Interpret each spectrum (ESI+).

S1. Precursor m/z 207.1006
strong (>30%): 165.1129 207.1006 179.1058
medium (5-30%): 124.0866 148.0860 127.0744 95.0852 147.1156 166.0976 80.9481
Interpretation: Mass differences fit CO to 179.1058. Low-mass fragments fit 148.0860 C8H10N3+, 127.0744 C7H11O2+, 95.0852 C7H11+. No confident formula. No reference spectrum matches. It comes off at 631 s.

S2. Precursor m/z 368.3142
strong (>30%): 88.0754 [C4H10NO+] 368.3144 [C22H42NO3+ precursor]
medium (5-30%): 106.0858 [C4H12NO2+] 307.2613 [C20H35O2+ loss of C2H7NO] 95.0851 [C7H11+] 81.0696 [C6H9+]
weak (<5%): 109.1007 83.0853 93.0694 123.1161
Interpretation: A weak lead: FA 18:2 amide of diethanolamine, C22H41NO3, [M+H]+. Confidence 0.68. It comes off at 619 s.

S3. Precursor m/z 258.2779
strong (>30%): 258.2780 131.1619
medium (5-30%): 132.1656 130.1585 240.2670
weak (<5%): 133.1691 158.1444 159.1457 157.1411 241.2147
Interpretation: Mass differences fit H2O to 240.2670. Low-mass fragments fit 130.1585 C8H20N+. No confident formula. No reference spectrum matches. It comes off at 615 s.

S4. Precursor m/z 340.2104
strong (>30%): 235.0955 207.1007 [C12H15O3+ loss of C6H15NO2] 239.1268 [C13H19O4+ loss of C5H11NO] 323.1840 [C18H27O5+ loss of NH3] 291.1577 [C17H23O4+ loss of CH7NO]
medium (5-30%): 231.1371 [C15H19O2+ loss of C3H11NO3] 267.1214 [C14H19O5+ loss of C4H11N] 249.1472 [C15H21O3+ loss of C3H9NO2] 279.1936 [C17H27O3+ loss of CH3NO2] 147.1166 [C11H15+ loss of C7H15NO5]
Interpretation: Likely formula C18H26O5 ([M+NH4]+, ion C18H30NO5+). Confidence 0.96. It comes off at 613 s.

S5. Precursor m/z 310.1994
strong (>30%): 293.1730 [C17H25O4+ loss of NH3]
medium (5-30%): 156.1380 [C9H18NO+ loss of C8H10O3] 222.1198 194.1245 193.1218 [C12H17O2+ loss of C5H11NO2] 95.0852 [C7H11+] 81.0698 [C6H9+] 221.1163 [C13H17O3+ loss of C4H11NO] 165.0903 [C10H13O2+ loss of C7H15NO2]
weak (<5%): 292.2335
Interpretation: Best ion formula, uncertain: C17H28NO4+. Confidence 0.71. It comes off at 627 s.

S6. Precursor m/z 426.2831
strong (>30%): 297.1316 [C15H21O6+ loss of C8H19N] 279.1208 107.0486 [C7H7O+] 149.0588 [C9H9O2+] 358.1491
medium (5-30%): 267.1213 [C14H19O5+ loss of C9H21NO] 219.1738 [C15H23O+] 224.1550 [C17H20+•] 101.0593 [C5H9O2+] 163.1110 [C11H15O+]
Interpretation: Likely formula C23H36O6 ([M+NH4]+, ion C23H40NO6+). Confidence 0.85. It comes off at 609 s.
Candidates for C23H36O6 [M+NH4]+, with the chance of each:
  CC(C)(C)c1cc(CCC(=O)OCC2(CO)COCOC2)cc(C(C)(C)C)c1O (in silico): 0.13
  something else: 0.87

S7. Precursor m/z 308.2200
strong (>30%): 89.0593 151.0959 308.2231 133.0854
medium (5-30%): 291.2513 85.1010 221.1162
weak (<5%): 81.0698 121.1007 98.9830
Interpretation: Low-mass fragments fit 133.0854 C6H13O3+, 89.0593 C4H9O2+, 85.1010 C6H13+. Possible markers: 133.0854 (polyethylene glycol unit), 89.0593 (polyethylene glycol unit). No confident formula. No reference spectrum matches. It comes off at 622 s.

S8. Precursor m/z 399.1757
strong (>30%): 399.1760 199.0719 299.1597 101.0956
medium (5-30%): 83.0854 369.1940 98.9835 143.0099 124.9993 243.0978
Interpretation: Tentative formulas, best first: C16H32O9P+ (72% of fragment height); C21H28NaO6+ (72% of fragment height). Top candidate: [M+H]+ of C16H31O9P. If C16H32O9P+: fragment formulas: 299.1597 C12H28O6P+, 243.0978 C8H20O6P+, 199.0719 C6H16O5P+, 143.0099 C2H8O5P+, 124.9993 C2H6O4P+, 101.0956 C6H13O+, 98.9835 H4O4P+, 83.0854 C6H11+. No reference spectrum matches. It comes off at 632 s.

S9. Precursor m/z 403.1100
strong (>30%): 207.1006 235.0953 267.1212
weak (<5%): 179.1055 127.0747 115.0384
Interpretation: Tentative formulas, best first: C17H20N2NaO8+ (100% of fragment height). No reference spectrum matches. It comes off at 630 s.

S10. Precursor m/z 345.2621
strong (>30%): 277.2149 [C18H29O2+ loss of CH8O3] 113.0956 [C7H13O+] 309.2408 [C19H33O3+ loss of 2 H2O] 121.1006 [C9H13+] 95.0851 [C7H11+] 85.1009 [C6H13+] 139.1111 [C9H15O+] 165.1267 [C11H17O+ loss of C8H20O4] 295.2252 [C18H31O3+ loss of CH6O2]
medium (5-30%): 147.1162 [C11H15+ loss of C8H22O5]
Interpretation: A weak lead: FA 18:1;O3 methyl ester, C19H36O5, [M+H]+. Confidence 0.54. It comes off at 604 s.

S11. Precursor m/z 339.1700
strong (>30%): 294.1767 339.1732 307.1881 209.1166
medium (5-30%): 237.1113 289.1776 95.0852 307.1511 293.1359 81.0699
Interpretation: Low-mass fragments fit 95.0852 C7H11+, 81.0699 C6H9+. No confident formula. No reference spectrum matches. It comes off at 626 s.

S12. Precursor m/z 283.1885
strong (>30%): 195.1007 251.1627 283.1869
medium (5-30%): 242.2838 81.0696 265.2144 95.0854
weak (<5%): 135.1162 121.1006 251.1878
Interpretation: Mass differences fit CH4O to 251.1627. Low-mass fragments fit 95.0854 C7H11+, 81.0696 C6H9+. Tentative formulas, best first: C16H27O4+ (79% of fragment height). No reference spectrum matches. It comes off at 615 s.

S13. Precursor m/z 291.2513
strong (>30%): 89.0594
medium (5-30%): 151.0959 [C6H15O4+ loss of C10H20] 85.1009 [C6H13+] 133.0853 107.0698 [C4H11O3+ loss of C12H24O] 249.1841
weak (<5%): 83.0854 99.1163 250.1508 203.0887
Interpretation: Tentatively 2-[2-(2-decoxyethoxy)ethoxy]ethanol, CCCCCCCCCCOCCOCCOCCO or a related isomer (C16H34O4, [M+H]+). Class: Organooxygen compounds. Confidence 0.53. It comes off at 621 s.
Candidates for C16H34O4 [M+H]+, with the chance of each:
  2-[2-(2-decoxyethoxy)ethoxy]ethanol, CCCCCCCCCCOCCOCCOCCO: 0.53
  2-[2-[2-(8-methylnonoxy)ethoxy]ethoxy]ethanol, CC(C)CCCCCCCOCCOCCOCCO: 0.07
  2-[2-[2-(3-methylnonoxy)ethoxy]ethoxy]ethanol, CCCCCCC(C)CCOCCOCCOCCO: 0.03
  2-[2-[2-(7-methylnonoxy)ethoxy]ethoxy]ethanol, CCC(C)CCCCCCOCCOCCOCCO: 0.03
  something else: 0.34

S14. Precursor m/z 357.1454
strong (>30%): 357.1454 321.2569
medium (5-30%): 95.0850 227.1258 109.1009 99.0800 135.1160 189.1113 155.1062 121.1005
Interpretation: Low-mass fragments fit 155.1062 C9H15O2+, 135.1160 C10H15+, 121.1005 C9H13+, 109.1009 C8H13+, 99.0800 C6H11O+, 95.0850 C7H11+. No confident formula. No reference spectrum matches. It comes off at 623 s.

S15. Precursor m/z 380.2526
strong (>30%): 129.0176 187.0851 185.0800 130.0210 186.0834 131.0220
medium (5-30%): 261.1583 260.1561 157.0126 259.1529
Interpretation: Low-mass fragments fit 157.0126 C6H5O5+, 129.0176 C5H5O4+. No confident formula. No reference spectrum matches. It comes off at 632 s.

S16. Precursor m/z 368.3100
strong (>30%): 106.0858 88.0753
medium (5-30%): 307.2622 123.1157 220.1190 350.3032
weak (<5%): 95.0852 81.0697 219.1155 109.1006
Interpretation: Low-mass fragments fit 106.0858 C4H12NO2+, 88.0753 C4H10NO+. No confident formula. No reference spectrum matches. It comes off at 639 s.

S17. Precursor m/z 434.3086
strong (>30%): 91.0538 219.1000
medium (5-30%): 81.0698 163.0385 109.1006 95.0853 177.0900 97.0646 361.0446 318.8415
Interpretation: Tentative formulas, best first: C22H44NO7+ (75% of fragment height). If C22H44NO7+: main product ions: 219.1000 C13H15O3+, 177.0900 C11H13O2+, 163.0385 C9H7O3+, 109.1006 C8H13+, 97.0646 C6H9O+, 95.0853 C7H11+, 91.0538 C7H7+, 81.0698 C6H9+. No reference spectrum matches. It comes off at 632 s.

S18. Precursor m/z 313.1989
strong (>30%): 113.0592 [C6H9O2+] 127.0748 [C7H11O2+ loss of C10H18O3] 95.0853 [C7H11+] 109.1007 [C8H13+] 263.1996 281.2097 85.0648 [C5H9O+] 81.0697 [C6H9+] 83.0853 [C6H11+]
medium (5-30%): 229.1420 [C12H21O4+ loss of C5H8O]
Interpretation: Best ion formula, uncertain: C17H29O5+. Another ion of the same compound would help confirm this. Confidence 0.78. It comes off at 623 s.

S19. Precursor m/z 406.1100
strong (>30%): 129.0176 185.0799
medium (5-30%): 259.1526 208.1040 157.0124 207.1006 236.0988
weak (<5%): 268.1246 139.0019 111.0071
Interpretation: Low-mass fragments fit 157.0124 C6H5O5+, 129.0176 C5H5O4+. Tentative formulas, best first: C14H25KNO10+ (80% of fragment height). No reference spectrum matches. It comes off at 630 s.

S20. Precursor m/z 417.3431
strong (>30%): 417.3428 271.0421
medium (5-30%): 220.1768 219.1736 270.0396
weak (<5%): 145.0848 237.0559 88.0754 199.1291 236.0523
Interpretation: Best ion formula, uncertain: C24H46N2NaO2+. Another ion of the same compound would help confirm this. It comes off at 600 s.

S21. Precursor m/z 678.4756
strong (>30%): 89.0594 [C4H9O2+] 133.0852 [C6H13O3+] 291.2307 [C19H31O2+]
medium (5-30%): 247.2043 [C17H27O+] 87.0438 [C4H7O2+] 85.1009 [C6H13+] 177.1111 [C8H17O4+] 121.0640 [C8H9O+] 147.0797 [C10H11O+] 149.0955 [C10H13O+]
Interpretation: Tentatively CCCCCCCCCc1ccc(OCCOCCOCCOCCOCCOCCOCCOCCOCCOCCO)cc1 or a related isomer (C35H64O11, [M+NH4]+). Class: Phenol ethers. Confidence 0.52. It comes off at 637 s.
Candidates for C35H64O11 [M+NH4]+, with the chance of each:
  CCCCCCCCCc1ccc(OCCOCCOCCOCCOCCOCCOCCOCCOCCOCCO)cc1: 0.18
  CCCCCCC(C)(C)c1ccc(OCCOCCOCCOCCOCCOCCOCCOCCOCCOCCO)cc1: 0.14
  CC(C)CC(C)CC(C)c1ccc(OCCOCCOCCOCCOCCOCCOCCOCCOCCOCCO)cc1: 0.06
  something else: 0.62

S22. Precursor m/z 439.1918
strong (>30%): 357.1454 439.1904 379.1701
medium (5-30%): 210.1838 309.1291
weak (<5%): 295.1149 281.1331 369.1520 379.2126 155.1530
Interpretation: Likely formula C20H32O9 ([M+Na]+, ion C20H32NaO9+). It comes off at 609 s.

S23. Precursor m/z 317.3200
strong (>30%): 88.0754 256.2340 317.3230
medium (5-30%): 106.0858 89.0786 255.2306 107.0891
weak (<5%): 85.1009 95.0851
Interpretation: Low-mass fragments fit 106.0858 C4H12NO2+, 88.0754 C4H10NO+. No confident formula. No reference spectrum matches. It comes off at 599 s.

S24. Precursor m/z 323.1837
strong (>30%): 239.1267 [C13H19O4+ loss of C5H8O] 207.1008 [C12H15O3+ loss of C6H12O2] 231.1371 [C15H19O2+ loss of C3H8O3] 291.1575 [C17H23O4+ loss of CH4O] 263.1630 [C16H23O3+ loss of C2H4O2]
medium (5-30%): 183.0643 [C9H11O4+ loss of C9H16O] 249.1475 [C15H21O3+ loss of C3H6O2] 151.0383 [C8H7O3+ loss of C10H20O2] 189.1264 [C13H17O+ loss of C5H10O4] 235.0953 [C13H15O4+ loss of C5H12O]
Interpretation: Likely formula C18H26O5 ([M+H]+, ion C18H27O5+). Confidence 0.87. It comes off at 613 s.

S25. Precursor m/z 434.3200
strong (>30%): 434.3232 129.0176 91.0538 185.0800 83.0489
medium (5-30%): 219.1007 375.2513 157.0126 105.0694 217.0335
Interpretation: Low-mass fragments fit 157.0126 C6H5O5+, 129.0176 C5H5O4+, 105.0694 C8H9+, 91.0538 C7H7+, 83.0489 C5H7O+. Possible markers: 91.0538 (benzyl or tropylium). No confident formula. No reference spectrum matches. It comes off at 612 s.

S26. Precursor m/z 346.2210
strong (>30%): 113.0592 [C6H9O2+] 141.0904 [C8H13O2+]
medium (5-30%): 251.1994 [C16H27O2+ loss of CH5NO4] 201.1629 [C15H21+ loss of C2H11NO6] 219.1736 [C15H23O+ loss of C2H9NO5] 95.0852 [C7H11+]
weak (<5%): 81.0698 290.1066 279.2305 139.0749
Interpretation: Best ion formula, uncertain: C17H32NO6+. Confidence 0.75. It comes off at 614 s.

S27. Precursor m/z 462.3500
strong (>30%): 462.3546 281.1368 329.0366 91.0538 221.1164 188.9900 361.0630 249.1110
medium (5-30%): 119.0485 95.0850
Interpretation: Low-mass fragments fit 95.0850 C7H11+, 91.0538 C7H7+. Possible markers: 91.0538 (benzyl or tropylium). No confident formula. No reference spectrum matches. It comes off at 629 s.

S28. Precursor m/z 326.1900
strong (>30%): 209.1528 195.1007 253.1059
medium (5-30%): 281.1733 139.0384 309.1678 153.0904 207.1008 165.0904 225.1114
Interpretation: Low-mass fragments fit 165.0904 C10H13O2+, 153.0904 C9H13O2+. No confident formula. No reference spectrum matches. It comes off at 614 s.

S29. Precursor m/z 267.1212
strong (>30%): 207.1006 [C12H15O3+ loss of C2H4O2]
medium (5-30%): 226.2155 235.0954 [C13H15O4+ loss of CH4O] 98.9837 179.1058 [C11H15O2+ loss of C3H4O3] 127.0748 [C7H11O2+ loss of C7H8O3]
weak (<5%): 95.0849 109.1004 119.0845
Interpretation: Best ion formula, uncertain: C14H19O5+. Confidence 0.73. It comes off at 631 s.
Candidates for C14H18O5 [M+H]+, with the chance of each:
  [(E)-3-(2,4,6-trimethoxyphenyl)prop-2-enyl] acetate, COc1cc(OC)c(C=CCOC(C)=O)c(OC)c1: 0.11
  something else: 0.89

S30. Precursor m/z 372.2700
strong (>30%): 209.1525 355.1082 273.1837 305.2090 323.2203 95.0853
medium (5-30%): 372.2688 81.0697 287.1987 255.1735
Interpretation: Low-mass fragments fit 95.0853 C7H11+, 81.0697 C6H9+. No confident formula. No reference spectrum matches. It comes off at 636 s.

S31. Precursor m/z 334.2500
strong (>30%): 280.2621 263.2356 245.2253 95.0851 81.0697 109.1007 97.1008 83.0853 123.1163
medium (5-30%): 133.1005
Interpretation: Low-mass fragments fit 133.1005 C10H13+, 123.1163 C9H15+, 109.1007 C8H13+, 97.1008 C7H13+, 95.0851 C7H11+, 83.0853 C6H11+, 81.0697 C6H9+. No confident formula. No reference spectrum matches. It comes off at 625 s.

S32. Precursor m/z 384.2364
strong (>30%): 106.0859 88.0754 366.2988 193.0851 [C11H13O3+ loss of C9H21NO3] 255.1214 [C13H19O5+ loss of C7H15NO]
medium (5-30%): 343.1292 107.0489 [C7H7O+] 323.2563 87.0439 [C4H7O2+] 163.1111 [C11H15O+]
Interpretation: Best ion formula, uncertain: C20H34NO6+. Confidence 0.88. It comes off at 599 s.

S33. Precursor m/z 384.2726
strong (>30%): 237.1111 209.1162 [C12H17O3+ loss of C9H21NO2] 339.2151 [C19H31O5+ loss of C2H7N] 293.1730 283.1522 [C15H23O5+ loss of C6H15N]
medium (5-30%): 265.1060
weak (<5%): 181.0482 [C9H9O4+] 153.0540 191.1061 219.1005
Interpretation: Best ion formula, uncertain: C21H38NO5+. Another ion of the same compound would help confirm this. Confidence 0.52. It comes off at 619 s.

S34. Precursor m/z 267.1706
strong (>30%): 98.9837 [H4O4P+ loss of C12H24]
medium (5-30%): 207.1007 235.0955 155.0461 [C4H12O4P+ loss of C8H16]
weak (<5%): 211.1086 179.1059 116.9941 115.0386 189.0903 125.0229
Interpretation: Tentatively Tributyl phosphate, CCCCOP(=O)(OCCCC)OCCCC (C12H27O4P, [M+H]+). Class: Organic phosphoric acids and derivatives. Confidence 0.63. It comes off at 614 s.
Candidates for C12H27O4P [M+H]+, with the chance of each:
  Tributyl phosphate, CCCCOP(=O)(OCCCC)OCCCC: 0.63
  Triisobutyl phosphate, CC(C)COP(=O)(OCC(C)C)OCC(C)C: 0.08
  something else: 0.29

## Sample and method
Acquired on: Q Exactive
Study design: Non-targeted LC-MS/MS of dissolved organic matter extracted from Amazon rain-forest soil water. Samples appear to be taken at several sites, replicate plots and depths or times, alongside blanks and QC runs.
Run details: run type: blank; method: C18 reverse phase, positive mode, Q Exactive
Project: Soil DOM
